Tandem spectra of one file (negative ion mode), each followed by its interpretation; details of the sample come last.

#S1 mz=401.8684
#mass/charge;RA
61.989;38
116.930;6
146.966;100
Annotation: Likely inorganic or metal-containing ion. The spectrum may be mixed. Observed at 12.0 min. Collision energy 30.

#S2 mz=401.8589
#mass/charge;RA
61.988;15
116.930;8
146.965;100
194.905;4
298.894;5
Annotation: Likely inorganic or metal-containing ion. The spectrum may be mixed. Observed at 11.5 min. Collision energy 30.

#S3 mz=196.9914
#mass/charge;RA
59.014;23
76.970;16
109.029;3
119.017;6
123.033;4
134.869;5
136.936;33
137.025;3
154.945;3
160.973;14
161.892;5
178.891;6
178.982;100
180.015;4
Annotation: Likely inorganic or metal-containing ion. The spectrum may be mixed. Observed at 11.5 min. Collision energy 30.

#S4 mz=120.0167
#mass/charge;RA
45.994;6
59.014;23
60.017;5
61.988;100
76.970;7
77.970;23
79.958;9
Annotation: No confident formula. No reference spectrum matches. The spectrum may be mixed. Observed at 11.6 min. Collision energy 30.

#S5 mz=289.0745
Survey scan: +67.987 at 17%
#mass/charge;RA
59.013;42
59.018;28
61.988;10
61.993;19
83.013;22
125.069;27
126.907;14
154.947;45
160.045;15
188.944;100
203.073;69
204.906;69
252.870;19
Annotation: Losses from the precursor: C3H2O3 to 203.073. Small ions: 59.013 C2H3O2-. No confident formula. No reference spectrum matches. Observed at 11.3 min. Collision energy 30.

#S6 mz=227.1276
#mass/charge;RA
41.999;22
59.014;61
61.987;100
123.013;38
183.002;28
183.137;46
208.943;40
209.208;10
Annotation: Ion formula probably C12H19O4-. Much of the strong signal is not assigned to this ion. The spectrum may be mixed. Observed at 11.3 min. Collision energy 30.

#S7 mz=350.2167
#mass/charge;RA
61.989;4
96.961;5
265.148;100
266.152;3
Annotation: No confident formula. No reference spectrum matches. The spectrum may be mixed. Observed at 11.6 min. Collision energy 30.

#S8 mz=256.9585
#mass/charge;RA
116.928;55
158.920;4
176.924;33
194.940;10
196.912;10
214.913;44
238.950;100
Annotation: Losses from the precursor: H2O to 238.950, C3H6 to 214.913. No confident formula. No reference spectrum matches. The spectrum may be mixed. Observed at 11.6 min. Collision energy 30.

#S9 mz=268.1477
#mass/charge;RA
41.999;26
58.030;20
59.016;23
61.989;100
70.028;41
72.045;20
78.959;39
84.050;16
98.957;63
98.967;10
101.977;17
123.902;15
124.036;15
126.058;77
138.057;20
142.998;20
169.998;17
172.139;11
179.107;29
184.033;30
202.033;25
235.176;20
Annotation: Small ions: 72.045 C3H6NO-, 70.028 C3H4NO-, 58.030 C2H4NO-. No confident formula. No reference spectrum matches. The spectrum may be mixed. Observed at 11.4 min. Collision energy 30.

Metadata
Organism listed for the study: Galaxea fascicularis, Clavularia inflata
MS platform: ABI Sciex 6600 TripleTOF
Preparation in this study: Frozen holobiont ground, extracted with methanol/acetonitrile/water (2:2:1), dried, reconstituted in acetonitrile/water; HILIC (BEH Amide) LC-MS/MS on TripleTOF 6600, IDA, positive and negative modes.
Study design: Two symbiotic corals, the stony coral Galaxea fascicularis and the soft coral Clavularia inflata, were exposed to acute heat stress (33 °C for 72 h) or kept at 27 °C. Whole holobiont metabolomes were compared to identify lineage-specific thermal responses.
Sample metadata: time: 72 h; method: HILIC, negative mode; material: whole coral holobiont; treatment: control (27 °C)
Study: Lineage-Specific Thermal Tolerance Mechanisms in Stony and Soft Corals: Insights from Photophysiology and Metabolomics
